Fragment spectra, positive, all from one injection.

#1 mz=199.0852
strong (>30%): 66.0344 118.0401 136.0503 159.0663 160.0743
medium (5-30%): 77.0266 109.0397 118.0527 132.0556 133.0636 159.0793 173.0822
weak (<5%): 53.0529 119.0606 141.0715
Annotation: By mass alone: 159.0663 C8H7N4+, 132.0556 C7H6N3+, 109.0397 C5H5N2O+. Observed at 10.3 min.

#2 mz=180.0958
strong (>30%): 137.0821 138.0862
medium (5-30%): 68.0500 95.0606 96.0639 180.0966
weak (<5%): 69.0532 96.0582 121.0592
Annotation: Ion formula C8H11N4O+; adduct and structure open. The selected precursor is its M+1 isotope peak. Observed at 10.3 min.

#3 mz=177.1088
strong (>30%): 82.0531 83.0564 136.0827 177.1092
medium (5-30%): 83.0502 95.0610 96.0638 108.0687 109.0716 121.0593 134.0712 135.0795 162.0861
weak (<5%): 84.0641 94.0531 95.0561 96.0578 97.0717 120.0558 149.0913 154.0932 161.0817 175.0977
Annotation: Not annotated. Observed at 10.3 min.

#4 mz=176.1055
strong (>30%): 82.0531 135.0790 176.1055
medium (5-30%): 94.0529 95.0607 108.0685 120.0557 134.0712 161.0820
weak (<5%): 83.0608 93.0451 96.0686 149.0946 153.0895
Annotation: By mass alone: 161.0820 C8H9N4+, 134.0712 C7H8N3+, 120.0557 C6H6N3+. Observed at 10.6 min.

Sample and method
Instrument: Q Exactive
Method: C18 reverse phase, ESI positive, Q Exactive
Run type: blank
Title: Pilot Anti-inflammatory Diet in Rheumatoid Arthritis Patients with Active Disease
Tags: rheumatoid arthritis, diet
